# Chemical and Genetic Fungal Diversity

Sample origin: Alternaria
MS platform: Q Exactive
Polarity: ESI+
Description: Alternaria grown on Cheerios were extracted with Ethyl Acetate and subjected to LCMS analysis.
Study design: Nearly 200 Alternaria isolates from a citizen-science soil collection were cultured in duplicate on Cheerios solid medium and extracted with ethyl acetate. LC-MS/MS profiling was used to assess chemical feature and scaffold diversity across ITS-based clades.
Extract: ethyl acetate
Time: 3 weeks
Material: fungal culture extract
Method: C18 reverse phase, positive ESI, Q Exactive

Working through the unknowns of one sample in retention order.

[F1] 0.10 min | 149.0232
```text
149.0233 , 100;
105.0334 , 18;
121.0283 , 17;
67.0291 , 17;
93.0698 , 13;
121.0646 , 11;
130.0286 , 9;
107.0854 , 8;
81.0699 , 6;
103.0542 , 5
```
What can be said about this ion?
The ion is C8H5O3+.

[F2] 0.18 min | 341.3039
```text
341.3045 , 100 "C21H41O3+ (precursor)";
57.0701 , 59 "C4H9+";
71.0855 , 45 "C5H11+";
95.0854 , 33 "C7H11+";
85.1011 , 28 "C6H13+";
81.0700 , 21 "C6H9+";
97.1012 , 19 "C7H13+";
69.0699 , 17 "C5H9+";
109.1011 , 17 "C8H13+";
83.0854 , 15 "C6H11+"
```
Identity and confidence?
Likely the lipid MG 18:0 (C21H42O4, [M+H-H2O]+). Estimated probability 0.80.

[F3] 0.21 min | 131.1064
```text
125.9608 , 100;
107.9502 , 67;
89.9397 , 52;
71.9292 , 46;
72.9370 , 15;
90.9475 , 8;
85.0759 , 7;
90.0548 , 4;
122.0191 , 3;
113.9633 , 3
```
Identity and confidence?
Best ion formula, uncertain: C7H15O2+. Much of the strong signal is not assigned to this ion.

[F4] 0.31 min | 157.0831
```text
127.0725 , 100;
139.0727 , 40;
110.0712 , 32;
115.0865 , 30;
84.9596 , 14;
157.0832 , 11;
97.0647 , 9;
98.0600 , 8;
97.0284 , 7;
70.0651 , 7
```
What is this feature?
Tentatively [(4,6-diamino-1,3,5-triazin-2-yl)amino]methanol, Nc1nc(N)nc(NCO)n1 (C4H8N6O, [M+H]+). Estimated probability 0.57.
Ranked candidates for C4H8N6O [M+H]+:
0.57 [(4,6-diamino-1,3,5-triazin-2-yl)amino]methanol, Nc1nc(N)nc(NCO)n1
0.43 none of these

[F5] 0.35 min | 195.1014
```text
153.0907 , 100 "C9H13O2+ (C2H2O lost)";
137.0596 , 80 "C8H9O2+ (C3H6O lost)";
181.0856 , 48 "C10H13O3+ (CH2 lost)";
125.0232 , 48 "C6H5O3+ (C5H10 lost)";
142.0497 , 43;
139.0388 , 35 "C7H7O3+ (C4H8 lost)";
109.0647 , 33 "C7H9O+ (C4H6O2 lost)";
125.0595 , 32 "C7H9O2+ (C4H6O lost)";
180.1016 , 29;
81.0698 , 28 "C6H9+"
```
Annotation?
Ion C11H15O3+, likely [M+H]+ of C11H14O3; structure open. Estimated probability 0.75.

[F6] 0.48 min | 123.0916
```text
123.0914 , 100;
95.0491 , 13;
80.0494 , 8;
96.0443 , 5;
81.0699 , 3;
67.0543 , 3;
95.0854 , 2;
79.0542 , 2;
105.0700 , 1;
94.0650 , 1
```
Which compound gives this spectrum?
Ion C7H11N2+, likely [M+H]+ of C7H10N2; structure open.

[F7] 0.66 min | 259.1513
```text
195.0987 , 100 "C7H11N6O+ (C2H8O2 lost)";
163.0725 , 56 "C6H7N6+ (C3H12O3 lost)";
165.0881 , 37 "C6H9N6+ (C3H10O3 lost)";
227.1248 , 16 "C8H15N6O2+ (CH4O lost)";
116.1069 , 13 "C6H14NO+";
231.0650 , 12;
151.0726 , 9;
76.0757 , 5 "C3H10NO+";
196.1023 , 4;
73.0284 , 4
```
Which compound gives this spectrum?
Ion C9H19N6O3+, likely [M+H]+ of C9H18N6O3; structure open. This scan alone may not settle the call. Estimated probability 0.82.
Ranked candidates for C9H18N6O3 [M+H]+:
0.37 COCNc1nc(NCOC)nc(NCOC)n1
0.20 COCNc1nc(N)nc(N(COC)COC)n1
0.43 none of these

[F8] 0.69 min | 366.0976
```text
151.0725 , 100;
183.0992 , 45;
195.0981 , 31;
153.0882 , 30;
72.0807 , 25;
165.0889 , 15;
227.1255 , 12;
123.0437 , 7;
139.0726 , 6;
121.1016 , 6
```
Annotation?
Small ions: 123.0437 C7H7O2+, 72.0807 C4H10N+.

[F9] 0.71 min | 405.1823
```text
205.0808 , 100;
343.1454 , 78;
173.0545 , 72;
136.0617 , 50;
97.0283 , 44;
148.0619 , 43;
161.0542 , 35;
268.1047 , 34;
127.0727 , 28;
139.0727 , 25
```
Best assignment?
Small ions: 148.0619 C6H6N5+, 136.0617 C5H6N5+, 97.0283 C5H5O2+.

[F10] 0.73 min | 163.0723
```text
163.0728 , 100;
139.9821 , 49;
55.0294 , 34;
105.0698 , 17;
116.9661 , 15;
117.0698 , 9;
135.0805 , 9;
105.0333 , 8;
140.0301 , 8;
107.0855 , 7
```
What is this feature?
Small ions: 107.0855 C8H11+, 55.0294 C2H3N2+.

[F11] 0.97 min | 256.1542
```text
89.0596 , 100 "C4H9O2+";
211.0945 , 90;
95.0855 , 71 "C7H11+";
239.1478 , 68;
133.0859 , 67 "C6H13O3+";
81.0698 , 65 "C6H9+";
69.0700 , 63 "C5H9+";
57.0701 , 59 "C4H9+";
83.0854 , 58 "C6H11+";
71.0854 , 53 "C5H11+"
```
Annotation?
Best ion formula, uncertain: C13H22NO4+. This scan alone may not settle the call. Estimated probability 0.73.

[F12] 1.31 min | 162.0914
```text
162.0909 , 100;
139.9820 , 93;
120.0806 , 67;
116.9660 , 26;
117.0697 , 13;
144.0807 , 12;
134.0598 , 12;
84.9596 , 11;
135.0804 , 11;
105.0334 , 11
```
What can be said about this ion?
Best ion formula, uncertain: C10H12NO+.

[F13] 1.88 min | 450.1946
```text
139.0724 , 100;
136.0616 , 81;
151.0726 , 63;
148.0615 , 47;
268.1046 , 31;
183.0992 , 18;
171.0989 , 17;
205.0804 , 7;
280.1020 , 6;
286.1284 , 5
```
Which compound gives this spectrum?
Small ions: 148.0615 C6H6N5+, 136.0616 C5H6N5+.

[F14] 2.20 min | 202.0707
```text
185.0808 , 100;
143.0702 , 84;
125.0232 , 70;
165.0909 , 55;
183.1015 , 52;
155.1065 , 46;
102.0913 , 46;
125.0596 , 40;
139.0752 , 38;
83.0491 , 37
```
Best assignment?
Best ion formula, uncertain: C8H12NO5+.

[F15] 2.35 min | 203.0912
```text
143.0702 , 100 "C7H11O3+ (C2H4O2 lost)";
125.0596 , 48 "C7H9O2+ (C2H6O3 lost)";
83.0491 , 39 "C5H7O+";
125.0232 , 25 "C6H5O3+ (C3H10O2 lost)";
185.0266 , 12;
184.0962 , 9;
139.9821 , 8;
144.0820 , 7;
97.0647 , 7 "C6H9O+";
102.0913 , 7
```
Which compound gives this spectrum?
Ion C9H15O5+, likely [M+H]+ of C9H14O5; structure open. Estimated probability 0.79.

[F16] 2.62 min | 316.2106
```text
102.0912 , 100 "C5H12NO+";
316.2111 , 80 "C16H30NO5+ (precursor)";
123.1166 , 35 "C9H15+";
193.1383 , 21;
216.1228 , 20 "C10H18NO4+";
116.1068 , 18 "C6H14NO+";
115.0864 , 16;
81.0698 , 13 "C6H9+";
202.1071 , 13 "C9H16NO4+";
62.0602 , 9 "C2H8NO+"
```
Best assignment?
Tentatively COC(=O)CCC(=O)OCCN1C(C)(C)CC(O)CC1(C)C or a related isomer (C16H29NO5, [M+H]+). Estimated probability 0.52.
Ranked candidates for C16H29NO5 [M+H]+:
0.20 COC(=O)CCC(=O)OCCN1C(C)(C)CC(O)CC1(C)C
0.06 C=C(CC(=O)OC)OOCCN1C(C)(C)CC(O)CC1(C)C
0.05 COC(=O)CCC(=O)OCCN1C(C)(C)CCC(O)C1(C)C
0.03 COC(=O)CCC(=O)OC1CC(C)(C)N(CCO)C(C)(C)C1 (in silico)
0.66 none of these

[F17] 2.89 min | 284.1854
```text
284.1852 , 100 "C15H26NO4+ (precursor)";
202.1071 , 71 "C9H16NO4+ (C6H10 lost)";
123.1167 , 43 "C9H15+";
243.1462 , 42;
81.0698 , 24 "C6H9+";
145.0493 , 22 "C6H9O4+";
143.0941 , 13;
139.0388 , 10 "C7H7O3+";
203.1095 , 8;
207.1012 , 8 "C12H15O3+ (C3H11NO lost)"
```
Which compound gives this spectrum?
Best ion formula, uncertain: C15H26NO4+. Estimated probability 0.81.

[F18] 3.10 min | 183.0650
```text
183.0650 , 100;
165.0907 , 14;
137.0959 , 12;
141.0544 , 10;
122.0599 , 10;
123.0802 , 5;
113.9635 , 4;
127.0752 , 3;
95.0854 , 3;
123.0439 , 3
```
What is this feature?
The ion is C9H11O4+. This scan alone may not settle the call.

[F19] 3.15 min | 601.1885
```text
321.0939 , 100 "C14H18NaO7+";
303.0834 , 48 "C14H16NaO6+";
205.0469 , 17 "C9H10NaO4+";
206.0546 , 9;
322.0973 , 7;
304.0868 , 4
```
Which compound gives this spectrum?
Ion C28H34NaO13+, likely [M+Na]+ of C28H34O13; structure open. Estimated probability 0.76.

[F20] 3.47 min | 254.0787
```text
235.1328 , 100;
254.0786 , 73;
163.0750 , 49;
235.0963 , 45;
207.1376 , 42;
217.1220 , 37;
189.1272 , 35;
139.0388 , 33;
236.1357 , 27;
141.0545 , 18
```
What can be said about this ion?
Small ions: 141.0545 C7H9O3+, 139.0388 C7H7O3+.

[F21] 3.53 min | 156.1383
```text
72.0808 , 100 "C4H10N+ (C5H8O lost)";
57.0701 , 17 "C4H9+ (C5H9NO lost)";
58.0654 , 4;
55.0545 , 4;
73.0840 , 3;
69.0699 , 3;
111.0440 , 2;
128.1069 , 2;
97.0647 , 2
```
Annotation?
Ion C9H18NO+, likely [M+H]+ of C9H17NO; structure open. Estimated probability 0.83.

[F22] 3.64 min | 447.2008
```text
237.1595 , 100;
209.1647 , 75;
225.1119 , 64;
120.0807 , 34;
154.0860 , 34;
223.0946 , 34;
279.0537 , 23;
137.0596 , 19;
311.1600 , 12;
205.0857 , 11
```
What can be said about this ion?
Small ions: 154.0860 C8H12NO2+, 120.0807 C8H10N+.

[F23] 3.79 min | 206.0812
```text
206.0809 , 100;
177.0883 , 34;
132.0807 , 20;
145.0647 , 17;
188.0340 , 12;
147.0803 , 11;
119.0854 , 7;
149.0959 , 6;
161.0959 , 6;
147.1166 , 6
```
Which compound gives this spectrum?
Best ion formula, uncertain: C11H12NO3+.

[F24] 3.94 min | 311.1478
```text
150.0911 , 100;
137.0595 , 83 "C8H9O2+";
233.1168 , 77 "C14H17O3+ (C2H6O3 lost)";
251.1273 , 37 "C14H19O4+ (C2H4O2 lost)";
205.1221 , 32 "C13H17O2+";
167.0701 , 30 "C9H11O3+";
275.2014 , 23;
275.1289 , 23;
81.0698 , 19 "C6H9+";
127.0752 , 19 "C7H11O2+"
```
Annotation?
The ion is C16H23O6+. Estimated probability 1.00.

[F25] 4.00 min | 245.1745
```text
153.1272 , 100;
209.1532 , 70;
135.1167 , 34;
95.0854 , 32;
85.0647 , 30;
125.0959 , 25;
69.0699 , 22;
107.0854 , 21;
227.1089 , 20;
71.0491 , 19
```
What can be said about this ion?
Neutral losses: 2 H2O to 209.1532. Small ions: 153.1272 C10H17O+, 125.0959 C8H13O+, 95.0854 C7H11+, 85.0647 C5H9O+, 71.0491 C4H7O+, 69.0699 C5H9+.

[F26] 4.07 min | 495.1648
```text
137.0596 , 100 "C8H9O2+";
163.0751 , 28 "C10H11O2+";
477.1533 , 12 "C27H25O8+ (H2O lost)";
184.0731 , 10 "C9H12O4+•";
315.0867 , 6 "C17H15O6+";
131.0490 , 6 "C9H7O+";
459.2747 , 5;
138.0631 , 4;
445.1280 , 4;
161.0596 , 4
```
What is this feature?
Best ion formula, uncertain: C27H27O9+. Estimated probability 0.51.

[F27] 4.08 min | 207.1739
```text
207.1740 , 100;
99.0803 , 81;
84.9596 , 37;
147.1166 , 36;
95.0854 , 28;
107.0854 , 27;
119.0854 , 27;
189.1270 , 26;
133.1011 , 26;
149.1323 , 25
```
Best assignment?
Small ions: 149.1323 C11H17+, 147.1166 C11H15+, 133.1011 C10H13+, 119.0854 C9H11+, 107.0854 C8H11+, 99.0803 C6H11O+, 95.0854 C7H11+.

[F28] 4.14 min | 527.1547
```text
151.0388 , 100 "C8H7O3+";
479.1333 , 15 "C26H23O9+ (CH4O2 lost)";
341.1017 , 12 "C19H17O6+";
339.0857 , 10 "C19H15O6+";
343.0809 , 7 "C18H15O7+";
509.1449 , 6 "C27H25O10+ (H2O lost)";
357.0967 , 5 "C19H17O7+";
359.1121 , 5 "C19H19O7+";
152.0422 , 4;
315.0857 , 4
```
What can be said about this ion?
Best ion formula, uncertain: C27H27O11+. Estimated probability 0.74.

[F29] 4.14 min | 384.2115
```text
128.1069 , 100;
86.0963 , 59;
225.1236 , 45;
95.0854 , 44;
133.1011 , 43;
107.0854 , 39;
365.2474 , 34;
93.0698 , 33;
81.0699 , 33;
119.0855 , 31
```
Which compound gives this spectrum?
Small ions: 133.1011 C10H13+, 128.1069 C7H14NO+, 119.0855 C9H11+, 107.0854 C8H11+, 95.0854 C7H11+, 93.0698 C7H9+, 86.0963 C5H12N+, 81.0699 C6H9+. Candidate ion formulas, none certain: C18H30N3O6+ (score 0.29, explains 95%).

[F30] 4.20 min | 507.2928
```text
463.1023 , 100;
187.0754 , 78 "C12H11O2+";
345.2057 , 77 "C21H29O4+";
363.2165 , 64 "C21H31O5+";
71.0492 , 60 "C4H7O+";
127.0753 , 52 "C7H11O2+";
507.2955 , 43 "C28H43O8+ (precursor)";
189.0908 , 42 "C12H13O2+";
81.0698 , 33 "C6H9+";
111.0803 , 30 "C7H11O+"
```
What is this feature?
Best ion formula, uncertain: C28H43O8+. Estimated probability 0.81.

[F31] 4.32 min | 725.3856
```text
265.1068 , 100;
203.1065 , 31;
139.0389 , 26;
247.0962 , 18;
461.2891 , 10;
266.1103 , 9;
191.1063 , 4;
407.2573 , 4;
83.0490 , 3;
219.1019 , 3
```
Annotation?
Small ions: 139.0389 C7H7O3+.

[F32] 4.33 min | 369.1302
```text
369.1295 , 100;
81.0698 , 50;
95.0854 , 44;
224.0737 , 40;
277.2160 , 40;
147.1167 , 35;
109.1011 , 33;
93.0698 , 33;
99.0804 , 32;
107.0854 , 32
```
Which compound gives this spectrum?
Small ions: 147.1167 C11H15+, 109.1011 C8H13+, 107.0854 C8H11+, 99.0804 C6H11O+, 95.0854 C7H11+, 93.0698 C7H9+, 81.0698 C6H9+. Candidate ion formulas, none certain: C17H25N2O3S2+ (score 0.10, explains 94%).

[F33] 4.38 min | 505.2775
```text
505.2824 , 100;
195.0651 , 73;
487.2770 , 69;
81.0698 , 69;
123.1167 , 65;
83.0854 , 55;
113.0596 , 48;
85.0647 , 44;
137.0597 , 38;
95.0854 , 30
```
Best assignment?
Small ions: 137.0597 C8H9O2+, 123.1167 C9H15+, 113.0596 C6H9O2+, 95.0854 C7H11+, 85.0647 C5H9O+, 83.0854 C6H11+, 81.0698 C6H9+.

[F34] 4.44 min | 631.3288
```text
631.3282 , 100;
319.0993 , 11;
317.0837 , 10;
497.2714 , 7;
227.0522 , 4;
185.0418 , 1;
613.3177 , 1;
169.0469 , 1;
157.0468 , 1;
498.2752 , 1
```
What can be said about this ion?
Neutral losses: H2O to 613.3177. Candidate ion formulas, none certain: C29H52NaO13+ (score 0.67, explains 93%). Top candidate: [M+Na]+ of C29H52O13. Under C29H52NaO13+: peaks explained: 613.3177 C29H50NaO12+, 497.2714 C24H42NaO9+, 319.0993 C11H20NaO9+, 317.0837 C11H18NaO9+, 227.0522 C8H12NaO6+, 185.0418 C6H10NaO5+, 169.0469 C6H10NaO4+, 157.0468 C5H10NaO4+.
